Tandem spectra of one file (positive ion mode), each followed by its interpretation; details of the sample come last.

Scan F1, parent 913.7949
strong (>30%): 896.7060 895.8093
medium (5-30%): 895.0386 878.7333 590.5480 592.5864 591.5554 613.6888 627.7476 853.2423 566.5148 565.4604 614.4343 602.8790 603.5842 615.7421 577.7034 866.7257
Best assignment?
Ion formula probably C57H105N2O6+. This ion alone may not settle the call. Elutes at 27.2 min.

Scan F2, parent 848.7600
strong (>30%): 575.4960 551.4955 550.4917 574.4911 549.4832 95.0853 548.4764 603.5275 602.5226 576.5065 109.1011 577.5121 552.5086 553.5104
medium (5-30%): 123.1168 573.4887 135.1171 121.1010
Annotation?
Ion formula C53H100NO6+; adduct and structure open. What was isolated is the M+2 isotope of that ion. Elutes at 27.3 min.

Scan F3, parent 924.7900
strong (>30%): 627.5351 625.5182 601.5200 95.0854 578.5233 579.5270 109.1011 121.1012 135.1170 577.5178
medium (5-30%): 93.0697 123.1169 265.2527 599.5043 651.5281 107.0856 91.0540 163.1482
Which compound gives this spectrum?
Ion formula probably C59H104NO6+. Elutes at 27.3 min.

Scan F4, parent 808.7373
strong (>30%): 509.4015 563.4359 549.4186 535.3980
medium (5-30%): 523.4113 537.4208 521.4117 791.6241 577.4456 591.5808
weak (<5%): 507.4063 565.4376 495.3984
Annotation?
Ion formula probably C50H98NO6+. A better scan would help confirm this. Much of the strong signal is not assigned to this ion. Elutes at 27.3 min.

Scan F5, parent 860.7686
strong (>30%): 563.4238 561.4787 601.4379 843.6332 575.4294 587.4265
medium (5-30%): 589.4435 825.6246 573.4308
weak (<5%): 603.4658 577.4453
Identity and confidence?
Ion formula probably C54H102NO6+. Much of the strong signal is not assigned to this ion. Elutes at 27.4 min.

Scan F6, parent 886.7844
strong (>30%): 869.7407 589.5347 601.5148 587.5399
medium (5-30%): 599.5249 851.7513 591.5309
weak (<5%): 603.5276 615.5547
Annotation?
Ion formula C56H104NO6+; adduct and structure open. A better scan would help confirm this. Elutes at 27.4 min.

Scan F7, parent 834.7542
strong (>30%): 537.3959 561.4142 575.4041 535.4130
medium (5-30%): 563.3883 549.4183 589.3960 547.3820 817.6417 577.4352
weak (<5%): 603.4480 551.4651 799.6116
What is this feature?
Ion formula C52H100NO6+; adduct and structure open. A better scan would help confirm this. Much of the strong signal is not assigned to this ion. Elutes at 27.4 min.

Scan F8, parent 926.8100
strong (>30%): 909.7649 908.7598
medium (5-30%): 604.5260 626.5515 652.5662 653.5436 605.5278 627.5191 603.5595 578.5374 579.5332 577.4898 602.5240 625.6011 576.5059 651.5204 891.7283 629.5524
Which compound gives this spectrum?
Ion formula probably C59H106NO6+. What was isolated is the M+2 isotope of that ion. Elutes at 27.5 min.

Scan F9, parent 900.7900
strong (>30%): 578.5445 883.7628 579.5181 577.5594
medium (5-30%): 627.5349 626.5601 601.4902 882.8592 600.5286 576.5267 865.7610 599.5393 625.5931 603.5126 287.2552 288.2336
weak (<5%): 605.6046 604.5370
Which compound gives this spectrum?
Ion formula probably C57H104NO6+. Class: Glycerolipids. What was isolated is the M+2 isotope of that ion. Confidence 0.87. Elutes at 27.5 min.

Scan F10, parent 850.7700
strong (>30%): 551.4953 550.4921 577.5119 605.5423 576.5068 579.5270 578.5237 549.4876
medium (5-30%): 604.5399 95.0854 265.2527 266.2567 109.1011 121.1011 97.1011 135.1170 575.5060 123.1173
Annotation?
Small ions: 135.1170 C10H15+, 123.1173 C9H15+, 121.1011 C9H13+, 109.1011 C8H13+, 97.1011 C7H13+, 95.0854 C7H11+. Elutes at 27.6 min.

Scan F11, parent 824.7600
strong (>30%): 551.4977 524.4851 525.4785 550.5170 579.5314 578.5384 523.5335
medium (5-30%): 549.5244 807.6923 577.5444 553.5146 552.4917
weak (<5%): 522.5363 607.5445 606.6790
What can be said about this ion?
Ion formula probably C51H100NO6+. What was isolated is the M+2 isotope of that ion. Elutes at 27.6 min.

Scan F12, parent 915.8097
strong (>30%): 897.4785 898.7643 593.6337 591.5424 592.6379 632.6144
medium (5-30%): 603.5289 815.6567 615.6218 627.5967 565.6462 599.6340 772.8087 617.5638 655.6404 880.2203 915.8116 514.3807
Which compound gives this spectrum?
Ion formula probably C57H107N2O6+. This ion alone may not settle the call. Elutes at 27.7 min.

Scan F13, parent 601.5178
strong (>30%): 601.5199 [C39H69O4+ precursor] 95.0854 [C7H11+] 109.1011 [C8H13+]
medium (5-30%): 121.1013 [C9H13+] 135.1170 [C10H15+] 263.2373 [C18H31O+] 123.1169 [C9H15+] 97.1011 [C7H13+] 265.2528 [C18H33O+] 149.1326 [C11H17+] 93.0697 [C7H9+] 107.0855 [C8H11+] 137.1326 [C10H17+] 163.1483 [C12H19+] 545.4943 [C36H65O3+ (C3H4O lost)] 111.1168 [C8H15+] 161.1326 [C12H17+] 247.2424 [C18H31+]
What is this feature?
Ion formula probably C39H69O4+. Confidence 0.85. Elutes at 27.7 min.

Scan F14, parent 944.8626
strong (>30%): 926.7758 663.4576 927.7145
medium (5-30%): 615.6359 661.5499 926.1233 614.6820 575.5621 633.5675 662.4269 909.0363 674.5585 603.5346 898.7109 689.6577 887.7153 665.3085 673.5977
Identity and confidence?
Ion formula probably C60H114NO6+. Much of the strong signal is not assigned to this ion. Elutes at 27.7 min.

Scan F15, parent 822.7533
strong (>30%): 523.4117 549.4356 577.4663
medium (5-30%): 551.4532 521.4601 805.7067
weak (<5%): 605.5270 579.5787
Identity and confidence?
Ion formula probably C51H100NO6+. A better scan would help confirm this. Much of the strong signal is not assigned to this ion. Elutes at 27.7 min.

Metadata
Sample origin: Homo sapiens
Mass spectrometer: LTQ Velos ETD
Preparation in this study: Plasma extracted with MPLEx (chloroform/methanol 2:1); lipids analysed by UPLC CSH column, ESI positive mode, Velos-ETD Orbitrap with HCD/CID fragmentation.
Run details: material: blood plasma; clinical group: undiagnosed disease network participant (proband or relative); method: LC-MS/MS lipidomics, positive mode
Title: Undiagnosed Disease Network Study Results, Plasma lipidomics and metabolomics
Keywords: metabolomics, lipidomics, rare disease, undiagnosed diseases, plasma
